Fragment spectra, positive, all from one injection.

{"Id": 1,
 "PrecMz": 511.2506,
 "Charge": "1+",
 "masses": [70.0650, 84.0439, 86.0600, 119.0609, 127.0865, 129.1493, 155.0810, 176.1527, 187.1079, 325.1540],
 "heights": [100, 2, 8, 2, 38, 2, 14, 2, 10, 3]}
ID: Assigned ions: 127.0865 C6H11N2O+, 70.0650 C4H8N+. Tentatively CC(NC(=O)C1CCCN1C(=O)CNC(=O)C1CC(O)CN1C(=O)C1CCCN1C(=O)CN)C(=O)O or a related isomer (C22H34N6O8, [M+H]+). Class: Polypeptides. tR 10.2 min. CE 50.
Possible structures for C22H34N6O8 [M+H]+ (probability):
- CC(NC(=O)C1CCCN1C(=O)CNC(=O)C1CC(O)CN1C(=O)C1CCCN1C(=O)CN)C(=O)O (53%)
- none of these (47%)

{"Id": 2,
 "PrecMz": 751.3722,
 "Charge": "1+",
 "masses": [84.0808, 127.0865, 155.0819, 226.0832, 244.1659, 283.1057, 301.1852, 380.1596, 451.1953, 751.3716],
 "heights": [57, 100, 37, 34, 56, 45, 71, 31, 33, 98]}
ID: Fragments: 127.0865 C6H11N2O+, 84.0808 C5H10N+. C32H51N10O11+; most likely C32H50N10O11 as [M+H]+. No structure assigned. tR 10.2 min. CE 50.

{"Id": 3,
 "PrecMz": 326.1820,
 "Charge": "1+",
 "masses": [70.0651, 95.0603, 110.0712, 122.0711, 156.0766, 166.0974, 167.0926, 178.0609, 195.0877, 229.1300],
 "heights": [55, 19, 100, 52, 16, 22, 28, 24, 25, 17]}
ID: Fragment formulas: 122.0711 C6H8N3+, 110.0712 C5H8N3+, 70.0651 C4H8N+. Tentatively CCC(C)C(NC(=O)C(Cc1cnc[nH]1)NC(=O)CN)C(=O)O or a related isomer (C14H23N5O4, [M+H]+). tR 10.2 min. CE 50.
Possible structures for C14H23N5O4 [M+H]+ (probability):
- CC(C)CC(NC(=O)C(Cc1cnc[nH]1)NC(=O)CN)C(=O)O (11%)
- CCC(C)C(NC(=O)C(Cc1cnc[nH]1)NC(=O)CN)C(=O)O (7%)
- none of these (82%)

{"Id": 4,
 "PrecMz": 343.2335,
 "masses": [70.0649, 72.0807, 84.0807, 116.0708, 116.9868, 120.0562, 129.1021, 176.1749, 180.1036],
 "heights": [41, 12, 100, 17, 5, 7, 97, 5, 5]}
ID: Assigned ions: 129.1021 C6H13N2O+, 84.0807 C5H10N+. Tentatively Lys-Val-Pro, CC(C)C(NC(=O)C(N)CCCCN)C(=O)N1CCCC1C(=O)O or a related isomer (C16H30N4O4, [M+H]+). tR 10.2 min. CE 50.
Possible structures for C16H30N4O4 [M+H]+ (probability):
- Lys-Val-Pro, CC(C)C(NC(=O)C(N)CCCCN)C(=O)N1CCCC1C(=O)O (38%)
- Val-Lys-Pro, CC(C)C(N)C(=O)NC(CCCCN)C(=O)N1CCCC1C(=O)O (3%)
- none of these (59%)

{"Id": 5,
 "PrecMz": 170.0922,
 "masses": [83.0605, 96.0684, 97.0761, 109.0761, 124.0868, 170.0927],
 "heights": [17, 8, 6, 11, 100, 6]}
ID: Main product ions: 124.0868 C6H10N3+, 109.0761 C6H9N2+, 97.0761 C5H9N2+, 83.0605 C4H7N2+. [M+H]+ of C7H11N3O2, probably 1-Methyl-L-histidine, Cn1cnc(CC(N)C(=O)O)c1. Class: Carboxylic acids and derivatives. tR 10.2 min. CE 50.
Possible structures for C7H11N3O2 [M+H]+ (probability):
- 1-Methyl-L-histidine, Cn1cnc(CC(N)C(=O)O)c1 (79%)
- 3-methylhistidine, Cn1cncc1CC(N)C(=O)O (4%)
- none of these (17%)

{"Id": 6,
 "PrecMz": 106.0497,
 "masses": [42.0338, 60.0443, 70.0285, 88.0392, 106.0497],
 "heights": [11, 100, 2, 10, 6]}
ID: Fragments: 60.0443 C2H6NO+, 42.0338 C2H4N+. [M+H]+ of C3H7NO3, probably SERINE, NC(CO)C(=O)O. Class: Carboxylic acids and derivatives. tR 10.2 min. CE 50.
Possible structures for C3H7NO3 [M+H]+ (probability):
- SERINE, NC(CO)C(=O)O (72%)
- none of these (28%)

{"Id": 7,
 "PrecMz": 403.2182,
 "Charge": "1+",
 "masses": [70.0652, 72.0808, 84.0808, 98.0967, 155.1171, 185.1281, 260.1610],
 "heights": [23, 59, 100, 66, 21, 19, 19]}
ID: Assigned ions: 98.0967 C6H12N+, 84.0808 C5H10N+, 72.0808 C4H10N+, 70.0652 C4H8N+. C17H31N4O7+; most likely C17H30N4O7 as [M+H]+. No structure assigned. tR 10.2 min. CE 50.

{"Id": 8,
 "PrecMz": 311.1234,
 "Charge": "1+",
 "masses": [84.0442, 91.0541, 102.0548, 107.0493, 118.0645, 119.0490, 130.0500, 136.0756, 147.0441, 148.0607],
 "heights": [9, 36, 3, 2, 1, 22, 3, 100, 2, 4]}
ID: Fragment formulas: 136.0756 C8H10NO+, 119.0490 C8H7O+, 91.0541 C7H7+, 84.0442 C4H6NO+. Likely tyrosylglutamic acid, NC(Cc1ccc(O)cc1)C(=O)NC(CCC(=O)O)C(=O)O or a close isomer (C14H18N2O6, [M+H]+). tR 10.2 min. CE 50.
Possible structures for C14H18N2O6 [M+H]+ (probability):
- tyrosylglutamic acid, NC(Cc1ccc(O)cc1)C(=O)NC(CCC(=O)O)C(=O)O (77%)
- none of these (23%)

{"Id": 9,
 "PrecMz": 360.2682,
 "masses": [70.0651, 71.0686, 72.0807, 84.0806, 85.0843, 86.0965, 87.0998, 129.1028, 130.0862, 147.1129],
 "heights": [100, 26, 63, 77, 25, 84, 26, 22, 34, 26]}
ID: C17H35N4O4+; most likely C17H34N4O4 as [M+H]+. No structure assigned. What was isolated is the M+1 isotope of that ion. tR 10.2 min. CE 50.

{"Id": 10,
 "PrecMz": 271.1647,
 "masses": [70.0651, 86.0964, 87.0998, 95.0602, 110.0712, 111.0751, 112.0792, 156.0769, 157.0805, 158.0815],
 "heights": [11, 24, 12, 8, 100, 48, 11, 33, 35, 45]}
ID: Small ions: 158.0815 C7H12NO3+, 110.0712 C5H8N3+, 86.0964 C5H12N+. The spectrum may be mixed. tR 10.2 min. CE 50.

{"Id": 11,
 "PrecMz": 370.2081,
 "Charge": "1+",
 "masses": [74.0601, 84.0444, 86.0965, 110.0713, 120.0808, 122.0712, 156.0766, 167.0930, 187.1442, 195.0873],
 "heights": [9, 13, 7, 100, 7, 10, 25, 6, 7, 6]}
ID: Fragment formulas: 156.0766 C6H10N3O2+, 110.0713 C5H8N3+, 84.0444 C4H6NO+. Tentatively CC(C)CC(NC(=O)C(Cc1cnc[nH]1)NC(=O)C(N)C(C)O)C(=O)O or a related isomer (C16H27N5O5, [M+H]+). tR 10.2 min. CE 50.

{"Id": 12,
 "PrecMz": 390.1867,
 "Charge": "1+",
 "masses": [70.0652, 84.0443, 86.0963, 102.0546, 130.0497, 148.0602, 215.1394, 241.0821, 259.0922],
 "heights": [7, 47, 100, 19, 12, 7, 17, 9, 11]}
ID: Fragment formulas: 259.0922 C10H15N2O6+, 215.1394 C10H19N2O3+, 130.0497 C5H8NO3+, 102.0546 C4H8NO2+, 86.0963 C5H12N+, 84.0443 C4H6NO+. Tentatively Leu-Glu-Glu, CC(C)CC(N)C(=O)NC(CCC(=O)O)C(=O)NC(CCC(=O)O)C(=O)O or a related isomer (C16H27N3O8, [M+H]+). Class: Polypeptides. tR 10.2 min. CE 50.
Possible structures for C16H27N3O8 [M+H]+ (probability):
- Leu-Glu-Glu, CC(C)CC(N)C(=O)NC(CCC(=O)O)C(=O)NC(CCC(=O)O)C(=O)O (40%)
- Ile-Glu-Glu, CCC(C)C(N)C(=O)NC(CCC(=O)O)C(=O)NC(CCC(=O)O)C(=O)O (6%)
- none of these (54%)

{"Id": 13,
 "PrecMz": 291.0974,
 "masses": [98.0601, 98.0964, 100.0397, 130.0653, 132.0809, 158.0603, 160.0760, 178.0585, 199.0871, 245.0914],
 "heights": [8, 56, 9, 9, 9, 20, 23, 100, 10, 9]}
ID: Peaks explained: 160.0760 C10H10NO+, 158.0603 C10H8NO+. C14H15N2O5+; most likely C14H14N2O5 as [M+H]+. No structure assigned. The spectrum may be mixed. tR 10.2 min. CE 50.

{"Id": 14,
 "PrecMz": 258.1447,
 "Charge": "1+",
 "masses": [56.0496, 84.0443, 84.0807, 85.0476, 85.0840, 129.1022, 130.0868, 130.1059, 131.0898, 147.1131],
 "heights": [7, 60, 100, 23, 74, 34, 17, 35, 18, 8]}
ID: Assigned ions: 147.1131 C6H15N2O2+, 130.0868 C6H12NO2+, 129.1022 C6H13N2O+, 84.0807 C5H10N+, 84.0443 C4H6NO+, 56.0496 C3H6N+. Ion formula probably C11H20N3O4+. tR 10.2 min. CE 50.
Possible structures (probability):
- PyroGlu-Lys, NCCCCC(NC(=O)C1CCC(=O)N1)C(=O)O as [M+H]+ (16%)
- H-Glu-Lys-OH, NCCCCC(NC(=O)C(N)CCC(=O)O)C(=O)O as [M+H-H2O]+ (4%)
- none of these (80%)

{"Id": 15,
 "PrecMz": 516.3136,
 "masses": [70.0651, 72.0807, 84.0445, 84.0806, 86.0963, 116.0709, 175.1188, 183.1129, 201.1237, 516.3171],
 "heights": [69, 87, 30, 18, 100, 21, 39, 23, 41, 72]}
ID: Small ions: 86.0963 C5H12N+, 72.0807 C4H10N+, 70.0651 C4H8N+. tR 10.2 min. CE 50.

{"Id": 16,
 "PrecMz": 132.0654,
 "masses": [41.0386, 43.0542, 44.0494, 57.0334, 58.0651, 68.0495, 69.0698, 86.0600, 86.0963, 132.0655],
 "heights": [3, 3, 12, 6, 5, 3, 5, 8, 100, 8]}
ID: Fragment formulas: 86.0600 C4H8NO+, 58.0651 C3H8N+, 57.0334 C3H5O+, 44.0494 C2H6N+. Ion formula C5H10NO3+; adduct and structure open. Much of the strong signal is not assigned to this ion. The spectrum may be mixed. tR 10.2 min. CE 50.

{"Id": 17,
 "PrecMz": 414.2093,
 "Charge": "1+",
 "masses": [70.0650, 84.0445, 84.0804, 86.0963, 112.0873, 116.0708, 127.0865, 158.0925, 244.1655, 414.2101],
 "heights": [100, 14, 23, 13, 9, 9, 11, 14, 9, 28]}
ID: Ion formula probably C16H28N7O6+. tR 10.2 min. CE 50.
Possible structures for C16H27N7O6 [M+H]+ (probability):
- NC(=O)CCC(NC(=O)C1CCC(=O)N1)C(=O)NC(CCCN=C(N)N)C(=O)O (41%)
- none of these (59%)

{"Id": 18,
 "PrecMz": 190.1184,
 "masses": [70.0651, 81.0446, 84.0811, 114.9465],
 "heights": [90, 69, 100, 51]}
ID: Fragments: 84.0811 C5H10N+, 70.0651 C4H8N+. C7H16N3O3+; most likely C7H15N3O3 as [M+H]+. No structure assigned. Class: Carboxylic acids and derivatives. tR 10.2 min. CE 50.

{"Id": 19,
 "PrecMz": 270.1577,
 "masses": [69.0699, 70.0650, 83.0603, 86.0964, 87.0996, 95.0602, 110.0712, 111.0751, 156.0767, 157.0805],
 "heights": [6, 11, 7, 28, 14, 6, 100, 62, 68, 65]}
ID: Small ions: 156.0767 C6H10N3O2+, 110.0712 C5H8N3+, 86.0964 C5H12N+. The spectrum may be mixed. tR 10.2 min. CE 50.

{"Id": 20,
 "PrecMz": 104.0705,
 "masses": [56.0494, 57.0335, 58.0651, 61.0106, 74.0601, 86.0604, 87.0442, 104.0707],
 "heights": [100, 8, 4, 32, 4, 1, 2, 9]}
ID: Main product ions: 57.0335 C3H5O+, 56.0494 C3H6N+. C4H10NO2+; most likely C4H9NO2 as [M+H]+. No structure assigned. tR 10.2 min. CE 50.
Possible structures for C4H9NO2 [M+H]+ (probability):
- (3-aminooxetan-3-yl)methanol, NC1(CO)COC1 (11%)
- none of these (89%)

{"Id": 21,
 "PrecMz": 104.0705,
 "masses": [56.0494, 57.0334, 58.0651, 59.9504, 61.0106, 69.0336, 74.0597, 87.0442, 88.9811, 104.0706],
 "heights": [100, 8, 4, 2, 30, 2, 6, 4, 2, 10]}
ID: Fragment formulas: 74.0597 C3H8NO+, 58.0651 C3H8N+, 57.0334 C3H5O+, 56.0494 C3H6N+. C4H10NO2+; most likely C4H9NO2 as [M+H]+. No structure assigned. tR 10.2 min. CE 50.
Possible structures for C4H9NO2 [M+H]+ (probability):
- (3-aminooxetan-3-yl)methanol, NC1(CO)COC1 (11%)
- none of these (89%)

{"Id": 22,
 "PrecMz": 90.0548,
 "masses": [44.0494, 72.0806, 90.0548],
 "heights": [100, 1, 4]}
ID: Tentatively Alanine, CC(N)C(=O)O (C3H7NO2, [M+H]+). tR 10.2 min. CE 50.
Possible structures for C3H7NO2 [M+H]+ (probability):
- Alanine, CC(N)C(=O)O (51%)
- Sarcosine, CNCC(=O)O (13%)
- none of these (36%)

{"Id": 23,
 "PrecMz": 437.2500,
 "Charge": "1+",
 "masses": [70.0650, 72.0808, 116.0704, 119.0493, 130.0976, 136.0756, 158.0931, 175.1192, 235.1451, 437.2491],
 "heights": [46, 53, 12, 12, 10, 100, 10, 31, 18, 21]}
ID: Tentatively Tyr-Val-Arg, CC(C)C(NC(=O)C(N)Cc1ccc(O)cc1)C(=O)NC(CCCN=C(N)N)C(=O)O or a related isomer (C20H32N6O5, [M+H]+). tR 10.2 min. CE 50.
Possible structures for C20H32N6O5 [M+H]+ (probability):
- Tyr-Val-Arg, CC(C)C(NC(=O)C(N)Cc1ccc(O)cc1)C(=O)NC(CCCN=C(N)N)C(=O)O (24%)
- none of these (76%)

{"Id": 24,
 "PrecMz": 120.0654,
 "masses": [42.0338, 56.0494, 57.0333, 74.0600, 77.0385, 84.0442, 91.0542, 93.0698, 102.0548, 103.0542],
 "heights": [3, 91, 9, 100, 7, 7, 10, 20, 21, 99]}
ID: Fragments: 102.0548 C4H8NO2+, 74.0600 C3H8NO+, 57.0333 C3H5O+, 56.0494 C3H6N+. Tentatively threonine, CC(O)C(N)C(=O)O (C4H9NO3, [M+H]+). tR 10.2 min. CE 50.
Possible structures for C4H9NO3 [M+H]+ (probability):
- threonine, CC(O)C(N)C(=O)O (59%)
- O=C(O)CNCCO (7%)
- none of these (34%)

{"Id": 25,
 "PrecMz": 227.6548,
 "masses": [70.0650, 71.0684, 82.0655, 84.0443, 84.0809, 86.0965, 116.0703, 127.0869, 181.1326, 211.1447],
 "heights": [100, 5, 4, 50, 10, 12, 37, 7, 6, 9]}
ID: No confident match or formula. tR 10.2 min. CE 50.

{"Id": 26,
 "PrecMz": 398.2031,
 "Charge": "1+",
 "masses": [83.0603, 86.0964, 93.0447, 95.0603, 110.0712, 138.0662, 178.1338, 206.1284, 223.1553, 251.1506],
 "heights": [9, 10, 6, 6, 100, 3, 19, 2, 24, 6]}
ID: Fragment formulas: 223.1553 C11H19N4O+, 178.1338 C10H16N3+, 110.0712 C5H8N3+. Tentatively CCC(C)C(NC(=O)C(N)Cc1cnc[nH]1)C(=O)NC(CCC(=O)O)C(=O)O or a related isomer (C17H27N5O6, [M+H]+). tR 10.2 min. CE 50.
Possible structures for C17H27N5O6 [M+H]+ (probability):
- CCC(C)C(NC(=O)C(N)Cc1cnc[nH]1)C(=O)NC(CCC(=O)O)C(=O)O (40%)
- CC(C)CC(NC(=O)C(N)Cc1cnc[nH]1)C(=O)NC(CCC(=O)O)C(=O)O (8%)
- none of these (52%)

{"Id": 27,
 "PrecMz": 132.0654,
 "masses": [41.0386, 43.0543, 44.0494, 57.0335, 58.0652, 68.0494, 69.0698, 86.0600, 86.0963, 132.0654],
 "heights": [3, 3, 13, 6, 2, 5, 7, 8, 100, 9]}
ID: Assigned ions: 86.0600 C4H8NO+, 57.0335 C3H5O+, 44.0494 C2H6N+. Ion formula C5H10NO3+; adduct and structure open. Much of the strong signal is not assigned to this ion. The spectrum may be mixed. tR 10.2 min. CE 50.

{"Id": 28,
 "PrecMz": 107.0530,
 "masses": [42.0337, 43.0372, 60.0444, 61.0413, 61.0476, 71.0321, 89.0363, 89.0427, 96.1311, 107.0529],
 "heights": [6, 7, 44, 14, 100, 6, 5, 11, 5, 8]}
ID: Ion formula C3H8NO3+; adduct and structure open. What was isolated is the M+1 isotope of that ion. tR 10.3 min. CE 50.

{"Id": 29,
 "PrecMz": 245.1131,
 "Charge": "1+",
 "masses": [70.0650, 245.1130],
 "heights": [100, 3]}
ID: Ion formula C10H17N2O5+; adduct and structure open. This scan alone may not settle the call. tR 10.2 min. CE 50.
Possible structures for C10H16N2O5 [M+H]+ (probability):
- Prolylglutamic acid, O=C(O)CCC(NC(=O)C1CCCN1)C(=O)O (30%)
- none of these (70%)

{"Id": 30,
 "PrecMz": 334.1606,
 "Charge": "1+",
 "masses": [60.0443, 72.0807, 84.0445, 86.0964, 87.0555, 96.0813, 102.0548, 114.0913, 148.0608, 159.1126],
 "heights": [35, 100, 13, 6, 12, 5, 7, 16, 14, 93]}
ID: Main product ions: 159.1126 C7H15N2O2+, 72.0807 C4H10N+. Tentatively Ser-Val-Glu, CC(C)C(NC(=O)C(N)CO)C(=O)NC(CCC(=O)O)C(=O)O or a related isomer (C13H23N3O7, [M+H]+). tR 10.3 min. CE 50.
Possible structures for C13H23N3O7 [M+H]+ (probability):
- Ser-Val-Glu, CC(C)C(NC(=O)C(N)CO)C(=O)NC(CCC(=O)O)C(=O)O (58%)
- none of these (42%)

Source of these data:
Source: Escherichia coli
Acquired on: Thermo Orbitrap Exploris 240
Sample: time: 0 h; dose: 4x MIC; material: culture supernatant; strain: clinical isolate
Study: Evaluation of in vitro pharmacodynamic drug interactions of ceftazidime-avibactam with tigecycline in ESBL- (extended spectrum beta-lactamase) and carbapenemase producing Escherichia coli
